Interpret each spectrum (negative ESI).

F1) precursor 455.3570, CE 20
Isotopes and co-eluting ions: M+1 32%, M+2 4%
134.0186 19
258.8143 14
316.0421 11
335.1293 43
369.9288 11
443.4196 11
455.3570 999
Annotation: Best ion formula, uncertain: C30H47O3-. This scan alone may not settle the call. Elutes at 2.5 min.

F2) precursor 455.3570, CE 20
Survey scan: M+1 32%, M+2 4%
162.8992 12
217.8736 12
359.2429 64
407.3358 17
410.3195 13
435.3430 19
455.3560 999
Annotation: Best ion formula, uncertain: C30H47O3-. This scan alone may not settle the call. Elutes at 2.5 min.

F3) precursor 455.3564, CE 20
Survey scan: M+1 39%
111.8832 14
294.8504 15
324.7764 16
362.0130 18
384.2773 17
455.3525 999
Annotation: Best ion formula, uncertain: C30H47O3-. This scan alone may not settle the call. Elutes at 2.5 min.

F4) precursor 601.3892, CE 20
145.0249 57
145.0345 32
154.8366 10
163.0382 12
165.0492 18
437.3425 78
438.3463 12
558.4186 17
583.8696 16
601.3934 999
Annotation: Best ion formula, uncertain: C39H53O5-. This scan alone may not settle the call. Elutes at 2.9 min.

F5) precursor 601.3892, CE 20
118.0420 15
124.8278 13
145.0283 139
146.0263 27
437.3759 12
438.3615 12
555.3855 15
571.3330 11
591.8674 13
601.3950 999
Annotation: Best ion formula, uncertain: C39H53O5-. Elutes at 2.9 min.
Fragment ions: 145.0283: C9H5O2-; 437.3759: C31H49O-; 555.3855: C38H51O3-; 601.3950: C39H53O5- precursor

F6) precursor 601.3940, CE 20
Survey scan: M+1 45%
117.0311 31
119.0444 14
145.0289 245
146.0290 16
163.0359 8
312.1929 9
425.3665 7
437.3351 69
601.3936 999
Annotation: Best ion formula, uncertain: C39H53O5-. This scan alone may not settle the call. Elutes at 2.9 min.
Fragment ions: 145.0289: C9H5O2-; 601.3936: C39H53O5- precursor

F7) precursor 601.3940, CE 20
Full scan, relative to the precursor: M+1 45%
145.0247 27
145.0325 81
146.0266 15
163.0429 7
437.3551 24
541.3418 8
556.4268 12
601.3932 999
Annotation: Best ion formula, uncertain: C39H53O5-. This scan alone may not settle the call. Elutes at 2.9 min.

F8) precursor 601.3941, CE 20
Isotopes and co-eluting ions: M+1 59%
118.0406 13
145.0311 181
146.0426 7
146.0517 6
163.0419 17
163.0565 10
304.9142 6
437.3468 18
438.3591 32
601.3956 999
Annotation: Best ion formula, uncertain: C39H53O5-. This scan alone may not settle the call. Elutes at 2.9 min.
Fragment ions: 145.0311: C9H5O2-; 163.0419: C9H7O3-; 163.0565: C13H7-; 437.3468: C30H45O2-; 601.3956: C39H53O5- precursor

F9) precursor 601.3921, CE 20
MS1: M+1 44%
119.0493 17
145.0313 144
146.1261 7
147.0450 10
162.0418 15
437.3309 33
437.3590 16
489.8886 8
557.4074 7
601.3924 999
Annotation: Best ion formula, uncertain: C39H53O5-. Elutes at 2.9 min.
Fragment ions: 119.0493: C8H7O-; 145.0313: C9H5O2-; 147.0450: C9H7O2-; 437.3309: C26H45O5-; 601.3924: C39H53O5- precursor

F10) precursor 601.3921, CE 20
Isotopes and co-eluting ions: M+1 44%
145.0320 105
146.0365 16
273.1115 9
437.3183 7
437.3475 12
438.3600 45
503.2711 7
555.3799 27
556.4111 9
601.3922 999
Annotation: Best ion formula, uncertain: C39H53O5-. This scan alone may not settle the call. Elutes at 2.9 min.

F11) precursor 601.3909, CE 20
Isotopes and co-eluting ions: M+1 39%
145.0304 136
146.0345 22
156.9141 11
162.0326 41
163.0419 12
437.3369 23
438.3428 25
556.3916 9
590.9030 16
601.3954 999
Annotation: Best ion formula, uncertain: C39H53O5-. This scan alone may not settle the call. Elutes at 2.9 min.
Fragment ions: 145.0304: C9H5O2-; 163.0419: C9H7O3-; 601.3954: C39H53O5- precursor

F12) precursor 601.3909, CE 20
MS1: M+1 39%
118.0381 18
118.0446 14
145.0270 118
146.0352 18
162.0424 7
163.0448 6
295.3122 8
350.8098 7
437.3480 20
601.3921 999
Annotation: Best ion formula, uncertain: C39H53O5-. This scan alone may not settle the call. Elutes at 2.9 min.

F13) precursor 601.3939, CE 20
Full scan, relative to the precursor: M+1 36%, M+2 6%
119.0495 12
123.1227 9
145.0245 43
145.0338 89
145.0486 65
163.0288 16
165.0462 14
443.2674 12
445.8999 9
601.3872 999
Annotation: Best ion formula, uncertain: C39H53O5-. This scan alone may not settle the call. Elutes at 2.9 min.

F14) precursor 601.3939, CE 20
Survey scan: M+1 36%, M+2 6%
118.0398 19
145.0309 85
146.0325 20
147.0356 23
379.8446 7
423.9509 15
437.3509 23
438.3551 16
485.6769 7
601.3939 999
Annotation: Best ion formula, uncertain: C39H53O5-. This scan alone may not settle the call. Elutes at 2.9 min.
Fragment ions: 145.0309: C9H5O2-; 601.3939: C39H53O5- precursor

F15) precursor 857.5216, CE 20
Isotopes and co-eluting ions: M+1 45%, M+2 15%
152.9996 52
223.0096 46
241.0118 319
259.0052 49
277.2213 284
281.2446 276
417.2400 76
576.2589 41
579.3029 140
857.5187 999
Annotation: C45H78O13P-; most likely C45H79O13P as [M-H]-. No structure assigned. Elutes at 3.6 min.

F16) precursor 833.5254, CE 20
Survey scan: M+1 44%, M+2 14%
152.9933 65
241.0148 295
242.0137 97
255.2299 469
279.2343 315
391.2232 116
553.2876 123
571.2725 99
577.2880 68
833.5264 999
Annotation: Best ion formula, uncertain: C43H78O13P-. This scan alone may not settle the call. Elutes at 3.7 min.

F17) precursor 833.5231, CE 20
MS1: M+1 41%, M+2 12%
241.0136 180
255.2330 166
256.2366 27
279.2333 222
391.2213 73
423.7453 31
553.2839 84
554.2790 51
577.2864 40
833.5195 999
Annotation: Ion formula C43H78O13P-; adduct and structure open. This scan alone may not settle the call. Elutes at 3.7 min.
Fragment ions: 255.2330: C16H31O2-; 279.2333: C18H31O2-; 833.5195: C43H78O13P- precursor

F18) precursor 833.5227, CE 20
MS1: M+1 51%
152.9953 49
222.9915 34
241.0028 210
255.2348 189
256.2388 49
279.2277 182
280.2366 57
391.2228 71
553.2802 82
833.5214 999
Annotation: Best ion formula, uncertain: C43H78O13P-. Likely class: Glycerophospholipids. Elutes at 3.7 min.
Fragment ions: 152.9953: C3H6O5P-; 255.2348: C16H31O2-; 553.2802: C25H46O11P-; 833.5214: C43H78O13P- precursor

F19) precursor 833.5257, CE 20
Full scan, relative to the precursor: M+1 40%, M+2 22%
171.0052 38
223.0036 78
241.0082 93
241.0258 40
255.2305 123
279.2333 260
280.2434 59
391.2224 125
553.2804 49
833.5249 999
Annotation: C43H78O13P-; most likely C43H79O13P as [M-H]-. No structure assigned. Likely class: Glycerophospholipids. Elutes at 3.7 min.
Fragment ions: 171.0052: C3H8O6P-; 241.0258: C10H10O5P-; 255.2305: C16H31O2-; 279.2333: C18H31O2-; 553.2804: C25H46O11P-; 833.5249: C43H78O13P- precursor

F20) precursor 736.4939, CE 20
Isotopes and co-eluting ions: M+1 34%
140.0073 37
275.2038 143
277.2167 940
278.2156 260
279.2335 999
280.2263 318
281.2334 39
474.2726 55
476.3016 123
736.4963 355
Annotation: C41H71NO8P-; most likely C41H72NO8P as [M-H]-. No structure assigned. Likely class: Glycerophospholipids. This scan alone may not settle the call. Elutes at 3.8 min.
Fragment ions: 275.2038: C18H27O2-; 277.2167: C18H29O2-; 278.2156: C17H28NO2-; 279.2335: C18H31O2-; 280.2263: C17H30NO2-; 736.4963: C41H71NO8P- precursor

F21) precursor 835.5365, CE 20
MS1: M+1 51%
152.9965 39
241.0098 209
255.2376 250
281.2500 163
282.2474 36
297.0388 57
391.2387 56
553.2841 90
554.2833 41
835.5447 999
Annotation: Ion formula C43H80O13P-; adduct and structure open. Likely class: Glycerophospholipids. Elutes at 3.9 min.
Fragment ions: 152.9965: C3H6O5P-; 241.0098: C6H10O8P-; 281.2500: C18H33O2-; 835.5447: C43H80O13P- precursor

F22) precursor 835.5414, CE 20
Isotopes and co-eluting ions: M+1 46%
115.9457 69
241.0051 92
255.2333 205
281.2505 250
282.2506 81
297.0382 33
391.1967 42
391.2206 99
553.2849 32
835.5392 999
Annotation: [M-H]- of PI 34:1, C43H81O13P. This scan alone may not settle the call. Elutes at 3.9 min.
Fragment ions: 255.2333: C16H31O2-; 281.2505: C18H33O2-; 391.1967: C18H31O9-; 835.5392: C43H80O13P- precursor

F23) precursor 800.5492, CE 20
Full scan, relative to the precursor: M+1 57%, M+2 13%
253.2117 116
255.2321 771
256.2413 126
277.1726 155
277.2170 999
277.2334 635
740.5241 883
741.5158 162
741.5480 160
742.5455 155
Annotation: C43H79NO10P-; most likely C42H78NO8P as [M+HCOO]-. No structure assigned. Likely class: Glycerophospholipids. This scan alone may not settle the call. Elutes at 4.0 min.
Fragment ions: 255.2321: C16H31O2-; 277.2170: C18H29O2-; 740.5241: C41H75NO8P-; 741.5158: C41H74O9P-

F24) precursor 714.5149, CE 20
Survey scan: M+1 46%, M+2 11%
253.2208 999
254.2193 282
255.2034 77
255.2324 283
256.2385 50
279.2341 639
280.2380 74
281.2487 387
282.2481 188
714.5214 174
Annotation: Ion formula C39H73NO8P-; adduct and structure open. Likely class: Glycerophospholipids. Elutes at 4.2 min.
Fragment ions: 255.2324: C16H31O2-; 279.2341: C18H31O2-; 281.2487: C18H33O2-

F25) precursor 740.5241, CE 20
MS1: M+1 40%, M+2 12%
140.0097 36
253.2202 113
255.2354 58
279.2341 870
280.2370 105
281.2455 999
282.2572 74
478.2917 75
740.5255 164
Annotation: Ion formula C41H75NO8P-; adduct and structure open. This scan alone may not settle the call. Elutes at 4.3 min.

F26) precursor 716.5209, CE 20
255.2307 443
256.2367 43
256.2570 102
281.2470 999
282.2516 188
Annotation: Tentatively the lipid PE 34:1 (C39H76NO8P, [M-H]-). Elutes at 4.4 min.
Fragment ions: 255.2307: C16H31O2-; 281.2470: C18H33O2-

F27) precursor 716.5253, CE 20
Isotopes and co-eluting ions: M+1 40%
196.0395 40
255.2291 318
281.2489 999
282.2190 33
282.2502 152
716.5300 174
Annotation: Tentatively the lipid PE 34:1 (C39H76NO8P, [M-H]-). Elutes at 4.5 min.
Fragment ions: 281.2489: C18H33O2-; 716.5300: C39H75NO8P- precursor

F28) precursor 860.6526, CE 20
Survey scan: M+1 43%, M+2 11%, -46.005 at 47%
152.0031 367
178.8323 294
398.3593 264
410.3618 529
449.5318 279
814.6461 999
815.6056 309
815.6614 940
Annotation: Ion formula C47H90NO12-; adduct and structure open. Likely class: Sphingolipids. This scan alone may not settle the call. Elutes at 4.8 min.
Fragment ions: 410.3618: C25H48NO3-; 814.6461: C46H88NO10-

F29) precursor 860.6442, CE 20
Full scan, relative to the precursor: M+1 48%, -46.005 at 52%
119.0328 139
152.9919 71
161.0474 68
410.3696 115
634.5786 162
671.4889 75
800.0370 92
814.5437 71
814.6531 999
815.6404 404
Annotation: Ion formula C47H90NO12-; adduct and structure open. This scan alone may not settle the call. Elutes at 4.8 min.

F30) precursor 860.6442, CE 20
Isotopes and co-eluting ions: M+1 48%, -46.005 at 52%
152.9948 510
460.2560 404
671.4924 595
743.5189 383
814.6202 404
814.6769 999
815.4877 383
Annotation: Ion formula C47H90NO12-; adduct and structure open. This scan alone may not settle the call. Much of the strong signal is not assigned to this ion. Elutes at 4.8 min.

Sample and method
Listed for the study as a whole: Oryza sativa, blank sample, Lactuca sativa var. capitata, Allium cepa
MS platform: Waters Xevo G2 Q-Tof
Sample metadata: tissue: pericarp; organism: Diospyros kaki
Data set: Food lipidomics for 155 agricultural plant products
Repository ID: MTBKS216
